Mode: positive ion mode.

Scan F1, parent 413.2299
{[83.0857] 257 C6H11+ | [89.0599] 44 C4H9O2+ | [98.9842] 364 H4O4P+ | [100.0756] 32 | [101.0962] 334 C6H13O+ | [115.0755] 112 C6H11O2+ | [125.0000] 152 C2H6O4P+ | [143.0106] 504 C2H8O5P+ | [169.0258] 43 C4H10O5P+ | [187.0369] 58 C4H12O6P+ | [199.0731] 289 C6H16O5P+ | [243.0994] 999 C8H20O6P+ | [299.1624] 88 C12H28O6P+ | [343.1884] 423 C14H32O7P+}
ID: Ion C18H38O8P+, likely [M+H]+ of C18H37O8P; structure open. Likely class: Organic phosphoric acids and derivatives. It comes off at 564 s.
Structure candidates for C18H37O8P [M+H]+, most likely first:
- bis(2-butoxyethyl) 2-(4-oxobutoxy)ethyl phosphate, CCCCOCCOP(=O)(OCCOCCCC)OCCOCCCC=O: 0.07
- CCCCOCCOP(=O)(OCCOCCCC)OCCOCCC(C)=O (in silico): 0.07
- none of these: 0.86

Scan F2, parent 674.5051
{[87.0441] 15 | [89.0599] 17 | [97.0648] 20 | [99.0805] 37 | [101.0963] 41 C6H13O+ | [115.0755] 128 C6H11O2+ | [117.0911] 999 C6H13O2+ | [133.0860] 20 | [135.1021] 17 | [157.1230] 15 | [175.1330] 408 C9H19O3+ | [233.1748] 144 C12H25O4+ | [291.2163] 27 | [447.3462] 25}
ID: Likely PPG (11), CC(O)COC(C)COC(C)COC(C)COC(C)COC(C)COC(C)COC(C)COC(C)COC(C)COC(C)CO (C33H68O12, [M+NH4]+). Likely class: Organooxygen compounds. It comes off at 571 s.
Structure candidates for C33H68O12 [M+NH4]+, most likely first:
- PPG (11), CC(O)COC(C)COC(C)COC(C)COC(C)COC(C)COC(C)COC(C)COC(C)COC(C)COC(C)CO: 0.71
- none of these: 0.29

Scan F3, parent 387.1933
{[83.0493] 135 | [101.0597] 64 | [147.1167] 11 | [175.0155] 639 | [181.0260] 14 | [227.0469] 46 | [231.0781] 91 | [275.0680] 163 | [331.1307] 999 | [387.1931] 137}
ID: Neutral losses: C4H8 to 331.1307. Candidate ion formulas, none certain: C19H32O6P+ (score 0.60, explains 100%); C24H28NaO3+ (score 0.10, explains 100%). Under C19H32O6P+: peaks explained: 331.1307 C15H24O6P+, 275.0680 C11H16O6P+, 231.0781 C10H16O4P+, 227.0469 C10H12O4P+, 175.0155 C6H8O4P+, 101.0597 C5H9O2+, 83.0493 C5H7O+. It comes off at 573 s.

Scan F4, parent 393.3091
{[126.0526] 438 C4H9NNaO2+ | [195.1172] 59 | [198.1402] 32 | [209.1333] 54 | [210.1404] 86 | [224.1564] 242 | [268.2639] 285 C17H34NO+ | [290.2458] 404 C17H33NNaO+ | [303.0746] 41 | [311.1520] 39 | [329.1635] 106 | [335.3036] 546 C19H40N2NaO+ | [347.1748] 141 | [393.3091] 999 C21H42N2NaO3+ (precursor)}
ID: [M+Na]+ of C21H42N2O3; a weak lead is Myristamidopropyl betaine, CCCCCCCCCCCCCC(=O)NCCC[N+](C)(C)CC(=O)[O-] or something close to it. Likely class: Carboxylic acids and derivatives. It comes off at 581 s.
Structure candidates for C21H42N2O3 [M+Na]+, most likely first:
- Myristamidopropyl betaine, CCCCCCCCCCCCCC(=O)NCCC[N+](C)(C)CC(=O)[O-]: 0.70
- none of these: 0.30

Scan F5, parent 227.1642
{[79.0544] 299 C6H7+ | [93.0700] 523 C7H9+ | [95.0856] 273 C7H11+ | [97.0649] 184 C6H9O+ | [107.0856] 364 C8H11+ | [109.1012] 258 C8H13+ | [121.1012] 218 C9H13+ | [135.1169] 989 C10H15+ | [149.1326] 837 C11H17+ | [151.1482] 210 C11H19+ | [153.1274] 402 C10H17O+ | [177.1275] 281 C12H17O+ | [186.1853] 999 | [191.1794] 162}
ID: The ion is C13H23O3+. It comes off at 582 s.

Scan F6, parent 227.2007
{[79.0545] 216 C6H7+ | [81.0701] 177 C6H9+ | [93.0700] 388 C7H9+ | [95.0856] 406 C7H11+ | [107.0856] 314 C8H11+ | [109.1013] 376 C8H13+ | [121.1012] 285 C9H13+ | [135.1169] 810 | [149.1326] 717 C11H17+ | [151.1482] 350 C11H19+ | [153.1275] 320 C10H17O+ | [177.1275] 206 | [186.1854] 999 | [191.1794] 277 C14H23+}
ID: Ion C14H27O2+, likely [M+H]+ of C14H26O2; structure open. It comes off at 583 s.

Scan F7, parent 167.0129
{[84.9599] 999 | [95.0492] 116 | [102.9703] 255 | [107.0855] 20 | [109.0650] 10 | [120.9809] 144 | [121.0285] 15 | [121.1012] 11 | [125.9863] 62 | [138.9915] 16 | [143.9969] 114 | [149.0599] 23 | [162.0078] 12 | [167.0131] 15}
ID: Likely inorganic or metal-containing ion. It comes off at 586 s.

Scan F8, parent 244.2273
{[81.0701] 117 C6H9+ | [83.0857] 160 C6H11+ | [85.1013] 296 C6H13+ | [95.0857] 349 C7H11+ | [97.1013] 82 C7H13+ | [107.9669] 56 | [109.1012] 275 C8H13+ | [123.1170] 80 C9H15+ | [183.1747] 126 C12H23O+ | [194.1994] 49 | [226.1806] 83 | [226.2165] 321 C14H28NO+ | [227.2009] 999 C14H27O2+ | [244.2274] 968 C14H30NO2+ (precursor)}
ID: [M+H]+ of C14H29NO2; a weak lead is N-lauroylethanolamine, CCCCCCCCCCCC(=O)NCCO or something close to it. Likely class: Organonitrogen compounds. It comes off at 589 s.
Structure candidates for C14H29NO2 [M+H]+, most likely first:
- N-lauroylethanolamine, CCCCCCCCCCCC(=O)NCCO: 0.51
- N-(3-hydroxypropyl)undecanamide, CCCCCCCCCCC(=O)NCCCO: 0.11
- 2-aminoethyl dodecanoate, CCCCCCCCCCCC(=O)OCCN: 0.05
- none of these: 0.33

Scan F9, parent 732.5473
{[87.0442] 33 | [97.0652] 28 | [99.0806] 37 | [101.0961] 48 C6H13O+ | [115.0755] 162 C6H11O2+ | [117.0911] 999 C6H13O2+ | [157.1235] 18 | [175.1329] 419 C9H19O3+ | [233.1750] 144 C12H25O4+ | [283.9838] 22 | [291.2173] 31 | [349.2625] 18 | [525.0582] 22 | [732.5493] 28 C36H78NO13+ (precursor)}
ID: Likely PPG (12), CC(O)COC(C)COC(C)COC(C)COC(C)COC(C)COC(C)COC(C)COC(C)COC(C)COC(C)COC(C)CO (C36H74O13, [M+NH4]+). Likely class: Organooxygen compounds. It comes off at 590 s.
Structure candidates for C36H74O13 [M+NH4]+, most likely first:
- PPG (12), CC(O)COC(C)COC(C)COC(C)COC(C)COC(C)COC(C)COC(C)COC(C)COC(C)COC(C)COC(C)CO: 0.89
- none of these: 0.11

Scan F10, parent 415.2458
{[81.0703] 23 | [83.0858] 24 | [89.0599] 86 | [95.0855] 24 | [117.0911] 417 C6H13O2+ | [119.0856] 158 C9H11+ | [135.0803] 48 C9H11O+ | [147.0809] 26 | [161.0965] 41 C11H13O+ | [173.0963] 585 C12H13O+ | [199.0734] 43 C11H12NaO2+ | [234.1128] 999 | [335.2391] 23 | [357.1472] 24}
ID: Ion C23H36NaO5+, likely [M+Na]+ of C23H36O5; structure open. Another ion of the same compound would help confirm this. It comes off at 590 s.

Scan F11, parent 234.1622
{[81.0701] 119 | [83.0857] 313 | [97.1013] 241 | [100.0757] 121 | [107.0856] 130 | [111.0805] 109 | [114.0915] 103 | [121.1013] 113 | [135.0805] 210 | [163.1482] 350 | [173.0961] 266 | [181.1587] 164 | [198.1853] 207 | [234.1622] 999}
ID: Neutral losses: HCl to 198.1853. Small ions: 163.1482 C12H19+, 121.1013 C9H13+, 114.0915 C6H12NO+, 100.0757 C5H10NO+, 97.1013 C7H13+, 83.0857 C6H11+, 81.0701 C6H9+. It comes off at 590 s.

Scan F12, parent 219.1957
{[83.0858] 135 C6H11+ | [89.0599] 999 | [101.0962] 281 C6H13O+ | [107.0704] 194 C4H11O3+ | [121.1012] 23 | [130.0866] 22 | [142.1231] 36 | [145.1224] 79 C8H17O2+ | [159.1172] 27 | [161.1328] 26 | [163.1335] 59 C8H19O3+ | [173.1323] 31 | [201.1275] 24 | [201.1644] 29}
ID: [M+H]+ of C12H26O3; a weak lead is 1-[2-(2-butoxyethoxy)ethoxy]butane, CCCCOCCOCCOCCCC or something close to it. Likely class: Organooxygen compounds. It comes off at 596 s.

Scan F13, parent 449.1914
{[81.0701] 14 | [93.0703] 17 | [107.0853] 12 | [115.0755] 412 C6H11O2+ | [126.0525] 12 | [146.9820] 22 | [221.0553] 999 C6H15NaO5P+ | [301.2025] 14 | [335.1234] 473 C12H25NaO7P+ | [346.3094] 25 | [367.1506] 23 | [391.3660] 28 | [393.1888] 34 | [426.1405] 23}
ID: Tentative composition C18H35NaO9P+. It comes off at 596 s.
Structure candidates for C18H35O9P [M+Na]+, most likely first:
- CCCCOCCOP(=O)(OCCOC(=O)CCC)OCCOC(=O)CCC (in silico): 0.13
- CCCCOCCOP(=O)(OCCOC(=O)C(C)C)OCCOC(=O)C(C)C (in silico): 0.06
- none of these: 0.81

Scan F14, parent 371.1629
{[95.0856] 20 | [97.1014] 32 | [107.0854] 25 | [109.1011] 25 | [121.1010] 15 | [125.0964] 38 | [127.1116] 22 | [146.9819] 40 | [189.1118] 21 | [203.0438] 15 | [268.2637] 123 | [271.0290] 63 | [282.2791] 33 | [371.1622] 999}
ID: Small ions: 127.1116 C8H15O+, 125.0964 C8H13O+, 121.1010 C9H13+, 109.1011 C8H13+, 107.0854 C8H11+, 97.1014 C7H13+, 95.0856 C7H11+. It comes off at 598 s.

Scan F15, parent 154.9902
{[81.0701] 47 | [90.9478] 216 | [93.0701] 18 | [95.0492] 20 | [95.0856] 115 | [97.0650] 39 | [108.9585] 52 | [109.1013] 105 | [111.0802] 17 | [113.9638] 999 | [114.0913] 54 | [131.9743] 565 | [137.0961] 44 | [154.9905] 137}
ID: Reads as iron adduct ion (FeC4H7N2O+). It comes off at 598 s.

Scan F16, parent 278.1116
{[81.0701] 208 C6H9+ | [83.0857] 349 C6H11+ | [95.0856] 185 C7H11+ | [97.0648] 107 C6H9O+ | [97.1013] 246 C7H13+ | [100.0758] 129 C5H10NO+ | [107.0856] 168 C8H11+ | [111.0806] 124 C7H11O+ | [114.0915] 136 C6H12NO+ | [121.1012] 162 C9H13+ | [163.1483] 424 | [181.1588] 224 | [198.1854] 336 C12H24NO+ | [278.1116] 999 C12H25BrNO+ (precursor)}
ID: Ion C12H25BrNO+, likely [M+H]+ of C12H24BrNO; structure open. It comes off at 598 s.
Structure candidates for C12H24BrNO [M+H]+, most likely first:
- 12-bromododecanamide, NC(=O)CCCCCCCCCCCBr: 0.37
- none of these: 0.63

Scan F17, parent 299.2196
{[81.0701] 181 C6H9+ | [83.0857] 118 C6H11+ | [95.0856] 185 C7H11+ | [97.1012] 118 C7H13+ | [99.0917] 78 | [109.1013] 112 C8H13+ | [111.1170] 62 C8H15+ | [121.1012] 94 C9H13+ | [141.1274] 66 C9H17O+ | [155.1432] 75 C10H19O+ | [245.2264] 64 | [263.2007] 91 | [268.2636] 213 | [299.2194] 999 C15H32NaO4+ (precursor)}
ID: The ion is C15H32NaO4+. Another ion of the same compound would help confirm this. It comes off at 601 s.

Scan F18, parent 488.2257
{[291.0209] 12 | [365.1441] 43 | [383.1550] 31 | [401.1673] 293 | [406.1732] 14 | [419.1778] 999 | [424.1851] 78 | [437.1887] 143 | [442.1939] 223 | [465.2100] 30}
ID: Candidate ion formulas, none certain: C19H39NO11P+ (score 0.13, explains 75%). It comes off at 602 s.

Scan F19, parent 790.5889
{[87.0443] 27 | [99.0806] 50 C6H11O+ | [101.0961] 37 | [115.0754] 168 C6H11O2+ | [117.0911] 999 C6H13O2+ | [173.1181] 20 | [175.1330] 366 C9H19O3+ | [233.1748] 140 C12H25O4+ | [291.2154] 38 | [419.1759] 41 C15H31O13+ | [437.6530] 22}
ID: Likely CC(O)COC(C)COC(C)COC(C)COC(C)COC(C)COC(C)COC(C)COC(C)COC(C)COC(C)COC(C)COC(C)CO (C39H80O14, [M+NH4]+). Likely class: Organooxygen compounds. It comes off at 604 s.
Structure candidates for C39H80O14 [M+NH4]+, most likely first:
- CC(O)COC(C)COC(C)COC(C)COC(C)COC(C)COC(C)COC(C)COC(C)COC(C)COC(C)COC(C)COC(C)CO: 0.76
- none of these: 0.24

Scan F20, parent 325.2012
{[95.0857] 38 | [109.1014] 29 | [111.0442] 53 C6H7O2+ | [115.0394] 32 | [121.1013] 34 | [153.0548] 71 C8H9O3+ | [181.0500] 64 C9H9O4+ | [191.1066] 66 C12H15O2+ | [209.1175] 999 C12H17O3+ | [237.1124] 944 C13H17O4+ | [251.1276] 31 | [269.1388] 223 C14H21O5+ | [293.1754] 87 C17H25O4+ | [325.2008] 68 C18H29O5+ (precursor)}
ID: Ion C18H29O5+, likely [M+H]+ of C18H28O5; structure open. It comes off at 606 s.

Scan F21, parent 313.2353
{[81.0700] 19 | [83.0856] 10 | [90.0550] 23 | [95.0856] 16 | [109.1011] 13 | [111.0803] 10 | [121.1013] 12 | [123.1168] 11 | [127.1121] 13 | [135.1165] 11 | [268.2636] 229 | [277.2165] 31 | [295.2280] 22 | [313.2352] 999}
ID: The ion is C16H34NaO4+. Another ion of the same compound would help confirm this. It comes off at 609 s.

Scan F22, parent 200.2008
{[81.0700] 65 C6H9+ | [85.0650] 37 C5H9O+ | [87.0553] 34 | [88.0758] 146 C4H10NO+ | [95.0856] 69 C7H11+ | [97.0761] 34 | [98.0794] 34 | [102.0914] 76 C5H12NO+ | [116.1071] 24 C6H14NO+ | [129.1023] 24 | [130.1060] 30 | [147.1171] 50 | [165.1271] 31 | [200.2010] 999 C12H26NO+ (precursor)}
ID: Tentative composition C12H26NO+. It comes off at 612 s.
Structure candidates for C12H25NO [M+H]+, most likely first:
- Dodecanamide, CCCCCCCCCCCC(N)=O: 0.25
- none of these: 0.75

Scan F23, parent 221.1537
{[81.0702] 62 C6H9+ | [95.0856] 71 C7H11+ | [107.0856] 57 C8H11+ | [109.1010] 63 C8H13+ | [119.0857] 196 C9H11+ | [123.0805] 70 C8H11O+ | [137.0598] 322 C8H9O2+ | [137.0962] 227 C9H13O+ | [147.0807] 158 C10H11O+ | [151.0755] 215 C9H11O2+ | [165.0542] 69 | [165.0912] 999 C10H13O2+ | [175.1485] 90 C13H19+ | [221.1537] 361 C14H21O2+ (precursor)}
ID: Tentatively 2,6-Di-tert-butyl-1,4-benzoquinone, CC(C)(C)C1=CC(=O)C=C(C(C)(C)C)C1=O (C14H20O2, [M+H]+). It comes off at 613 s.
Structure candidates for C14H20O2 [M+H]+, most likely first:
- 2,6-Di-tert-butyl-1,4-benzoquinone, CC(C)(C)C1=CC(=O)C=C(C(C)(C)C)C1=O: 0.62
- CC(C)(C)C1=CC(=O)C(C(C)(C)C)=CC1=O: 0.07
- 2,2,5,7,8-Pentamethyl-6-chromanol, Cc1c(C)c2c(c(C)c1O)CCC(C)(C)O2: 0.06
- 2,6-di(butan-2-yl)cyclohexa-2,5-diene-1,4-dione, CCC(C)C1=CC(=O)C=C(C(C)CC)C1=O: 0.04
- none of these: 0.21

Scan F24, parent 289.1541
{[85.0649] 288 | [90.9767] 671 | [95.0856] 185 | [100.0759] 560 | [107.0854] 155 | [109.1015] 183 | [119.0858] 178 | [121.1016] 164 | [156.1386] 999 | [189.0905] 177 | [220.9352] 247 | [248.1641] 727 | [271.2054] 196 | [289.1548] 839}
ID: Tentative composition C12H27NaO4P+. A better scan would help confirm this. It comes off at 616 s.

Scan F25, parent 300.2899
{[81.0702] 22 | [83.0856] 47 C6H11+ | [85.1014] 21 | [95.0857] 35 C7H11+ | [97.1012] 42 C7H13+ | [100.0757] 716 C5H10NO+ | [103.0390] 64 | [104.0705] 31 C4H10NO2+ | [111.1170] 20 | [121.1011] 19 | [265.2167] 42 | [268.2260] 24 | [282.2793] 232 C18H36NO+ | [300.2903] 999 C18H38NO2+ (precursor)}
ID: Probably SPB 18:1;O2, C18H37NO2, as [M+H]+. It comes off at 618 s.

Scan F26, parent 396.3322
{[83.0858] 18 | [85.1014] 166 C6H13+ | [87.0442] 16 | [89.0598] 999 C4H9O2+ | [99.1169] 15 | [107.0704] 26 | [130.0864] 22 | [133.0860] 726 C6H13O3+ | [141.1638] 20 | [151.0964] 61 C6H15O4+ | [177.1124] 118 C8H17O4+ | [195.1228] 54 C8H19O5+ | [239.1492] 574 C10H23O6+ | [379.3055] 159 C20H43O6+}
ID: [M+NH4]+ of C20H42O6; a weak lead is 2-[2-[2-[2-(2-decoxyethoxy)ethoxy]ethoxy]ethoxy]ethanol, CCCCCCCCCCOCCOCCOCCOCCOCCO or something close to it. Likely class: Organooxygen compounds. It comes off at 620 s.
Structure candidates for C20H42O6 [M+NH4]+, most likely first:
- 2-[2-[2-[2-(2-decoxyethoxy)ethoxy]ethoxy]ethoxy]ethanol, CCCCCCCCCCOCCOCCOCCOCCOCCO: 0.50
- CCCCC(C)CCCCOCCOCCOCCOCCOCCO: 0.06
- CCCCCCC(C)CCOCCOCCOCCOCCOCCO: 0.05
- CC(C)CCCCCCCOCCOCCOCCOCCOCCO: 0.04
- CCCCCC(C)CCCOCCOCCOCCOCCOCCO: 0.04
- none of these: 0.31

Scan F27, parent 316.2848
{[85.1014] 14 | [88.0758] 525 C4H10NO+ | [95.0856] 14 | [106.0863] 999 C4H12NO2+ | [255.2320] 189 C16H31O2+ | [298.2742] 35 | [298.3106] 25 | [316.2850] 149 C18H38NO3+ (precursor)}
ID: Likely N,N-bis(2-hydroxyethyl)tetradecanamide, CCCCCCCCCCCCCC(=O)N(CCO)CCO or a close isomer (C18H37NO3, [M+H]+). Likely class: Fatty Acyls. It comes off at 622 s.
Structure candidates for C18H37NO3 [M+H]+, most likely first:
- N,N-bis(2-hydroxyethyl)tetradecanamide, CCCCCCCCCCCCCC(=O)N(CCO)CCO: 0.73
- none of these: 0.27

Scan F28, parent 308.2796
{[83.0857] 24 | [85.1013] 216 C6H13+ | [89.0598] 999 | [107.0704] 67 C4H11O3+ | [130.0863] 22 | [133.0860] 230 | [151.0966] 802 C6H15O4+ | [167.1064] 31 | [193.1588] 24 | [229.2163] 24 | [251.9850] 20 | [267.1955] 76 | [276.1109] 23 | [291.2530] 183 C16H35O4+}
ID: [M+NH4]+ of C16H34O4; a weak lead is 2-[2-(2-decoxyethoxy)ethoxy]ethanol, CCCCCCCCCCOCCOCCOCCO or something close to it. Likely class: Organooxygen compounds. It comes off at 623 s.
Structure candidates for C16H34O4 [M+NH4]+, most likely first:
- 2-[2-(2-decoxyethoxy)ethoxy]ethanol, CCCCCCCCCCOCCOCCOCCO: 0.56
- 2-[2-[2-(8-methylnonoxy)ethoxy]ethoxy]ethanol, CC(C)CCCCCCCOCCOCCOCCO: 0.11
- none of these: 0.33

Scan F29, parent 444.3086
{[83.0857] 212 C6H11+ | [89.0598] 289 C4H9O2+ | [98.9842] 110 H4O4P+ | [101.0962] 341 C6H13O+ | [121.0649] 152 C8H9O+ | [133.0860] 110 C6H13O3+ | [143.0105] 131 C2H8O5P+ | [165.0912] 92 C10H13O2+ | [199.0731] 999 C6H16O5P+ | [209.1175] 46 C12H17O3+ | [299.1621] 805 C12H28O6P+ | [315.1805] 224 | [399.2509] 444 C18H40O7P+ | [427.3056] 63}
ID: Tentative composition C20H47NO7P+. It comes off at 626 s.

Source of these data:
Mass spectrometer: Q Exactive
Study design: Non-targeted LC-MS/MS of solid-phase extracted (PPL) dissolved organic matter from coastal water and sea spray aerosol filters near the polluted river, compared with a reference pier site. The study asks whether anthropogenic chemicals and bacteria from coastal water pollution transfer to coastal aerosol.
Run type: blank
Dataset: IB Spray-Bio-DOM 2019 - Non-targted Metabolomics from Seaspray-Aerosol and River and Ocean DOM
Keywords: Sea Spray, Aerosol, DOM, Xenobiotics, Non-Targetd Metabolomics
